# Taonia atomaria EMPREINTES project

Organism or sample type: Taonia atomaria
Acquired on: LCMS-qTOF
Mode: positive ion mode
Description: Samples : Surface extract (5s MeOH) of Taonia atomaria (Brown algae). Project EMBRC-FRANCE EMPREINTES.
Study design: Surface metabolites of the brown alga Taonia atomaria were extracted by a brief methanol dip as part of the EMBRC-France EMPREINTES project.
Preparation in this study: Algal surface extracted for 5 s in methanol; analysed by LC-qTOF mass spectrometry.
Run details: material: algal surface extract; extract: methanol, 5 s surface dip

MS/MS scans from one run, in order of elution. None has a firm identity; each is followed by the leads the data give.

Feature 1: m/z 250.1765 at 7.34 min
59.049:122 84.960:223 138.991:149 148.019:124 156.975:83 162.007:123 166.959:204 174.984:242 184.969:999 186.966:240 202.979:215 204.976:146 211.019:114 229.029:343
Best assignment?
The ion is C13H25NNaO2+. Another ion of the same compound would help confirm this. Much of the strong signal is not assigned to this ion.

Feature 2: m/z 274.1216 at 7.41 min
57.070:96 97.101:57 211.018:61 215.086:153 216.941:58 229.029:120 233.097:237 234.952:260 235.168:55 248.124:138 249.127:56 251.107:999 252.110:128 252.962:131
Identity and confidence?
Fragments with one fitting formula: 97.101 C7H13+, 57.070 C4H9+.

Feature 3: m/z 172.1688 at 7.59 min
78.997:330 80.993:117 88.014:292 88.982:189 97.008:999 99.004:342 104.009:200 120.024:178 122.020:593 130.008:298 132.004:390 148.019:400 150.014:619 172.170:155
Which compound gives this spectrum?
Ion formula probably C10H22NO+. Much of the strong signal is not assigned to this ion.

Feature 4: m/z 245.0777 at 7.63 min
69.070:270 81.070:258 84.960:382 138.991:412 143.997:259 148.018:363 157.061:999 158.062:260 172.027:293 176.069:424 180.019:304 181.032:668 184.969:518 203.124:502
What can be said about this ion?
Ion formula probably C12H14NaO4+. Much of the strong signal is not assigned to this ion.

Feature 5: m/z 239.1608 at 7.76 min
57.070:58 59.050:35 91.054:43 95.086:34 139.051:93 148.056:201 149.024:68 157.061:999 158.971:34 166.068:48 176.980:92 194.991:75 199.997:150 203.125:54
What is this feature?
Ion formula probably C12H24NaO3+. The call may need more than this one scan. Much of the strong signal is not assigned to this ion.

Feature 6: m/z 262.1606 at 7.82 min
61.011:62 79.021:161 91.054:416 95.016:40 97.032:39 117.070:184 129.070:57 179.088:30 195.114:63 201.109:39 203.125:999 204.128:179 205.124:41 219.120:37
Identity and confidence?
Fragments with one fitting formula: 129.070 C10H9+, 117.070 C9H9+, 91.054 C7H7+.

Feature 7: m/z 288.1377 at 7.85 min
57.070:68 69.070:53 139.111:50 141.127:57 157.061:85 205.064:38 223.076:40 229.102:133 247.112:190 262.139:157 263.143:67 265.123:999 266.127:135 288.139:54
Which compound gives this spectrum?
Fragments with one fitting formula: 69.070 C5H9+, 57.070 C4H9+.

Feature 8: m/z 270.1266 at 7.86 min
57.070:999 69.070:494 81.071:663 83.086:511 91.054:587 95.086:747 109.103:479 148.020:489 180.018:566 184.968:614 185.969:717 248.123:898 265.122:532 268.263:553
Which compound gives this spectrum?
Fragments with one fitting formula: 109.103 C8H13+, 95.086 C7H11+, 91.054 C7H7+, 83.086 C6H11+, 81.071 C6H9+, 69.070 C5H9+, 57.070 C4H9+.

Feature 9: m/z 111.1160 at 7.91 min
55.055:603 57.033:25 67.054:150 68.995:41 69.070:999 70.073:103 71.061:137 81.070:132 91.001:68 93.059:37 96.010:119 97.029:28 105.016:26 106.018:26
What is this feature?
Mass differences fit C3H6 to 69.070, C4H8 to 55.055. Tentative formulas, best first: C8H15+ (score 0.57, explains 48%). Assuming C8H15+: assigned ions: 81.070 C6H9+, 69.070 C5H9+, 67.054 C5H7+, 55.055 C4H7+.

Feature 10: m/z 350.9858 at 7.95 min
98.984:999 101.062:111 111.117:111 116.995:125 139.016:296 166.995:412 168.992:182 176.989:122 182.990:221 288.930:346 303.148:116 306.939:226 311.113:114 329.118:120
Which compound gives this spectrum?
Fragments with one fitting formula: 111.117 C8H15+.

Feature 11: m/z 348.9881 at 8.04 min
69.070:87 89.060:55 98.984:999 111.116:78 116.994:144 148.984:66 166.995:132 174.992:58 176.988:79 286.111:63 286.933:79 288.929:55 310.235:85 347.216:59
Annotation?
Fragments with one fitting formula: 111.116 C8H15+, 89.060 C4H9O2+, 69.070 C5H9+.

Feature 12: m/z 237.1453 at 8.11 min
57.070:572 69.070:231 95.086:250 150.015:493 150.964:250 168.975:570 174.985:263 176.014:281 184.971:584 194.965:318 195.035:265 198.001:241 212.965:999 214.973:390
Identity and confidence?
Ion formula probably C14H21O3+. The call may need more than this one scan. Much of the strong signal is not assigned to this ion.

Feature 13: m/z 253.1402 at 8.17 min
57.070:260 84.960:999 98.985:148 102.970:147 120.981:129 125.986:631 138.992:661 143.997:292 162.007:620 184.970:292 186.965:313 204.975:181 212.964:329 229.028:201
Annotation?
Ion formula probably C12H22NaO4+. The call may need more than this one scan. Much of the strong signal is not assigned to this ion.

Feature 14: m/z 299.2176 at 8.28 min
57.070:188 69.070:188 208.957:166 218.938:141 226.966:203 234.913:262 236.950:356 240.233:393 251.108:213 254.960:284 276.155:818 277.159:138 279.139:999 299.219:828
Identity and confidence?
Fragments with one fitting formula: 69.070 C5H9+, 57.070 C4H9+.

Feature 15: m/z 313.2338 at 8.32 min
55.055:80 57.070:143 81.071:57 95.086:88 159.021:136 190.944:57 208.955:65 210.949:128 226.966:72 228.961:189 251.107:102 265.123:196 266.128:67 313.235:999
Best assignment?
Fragments with one fitting formula: 95.086 C7H11+, 81.071 C6H9+, 57.070 C4H9+, 55.055 C4H7+.
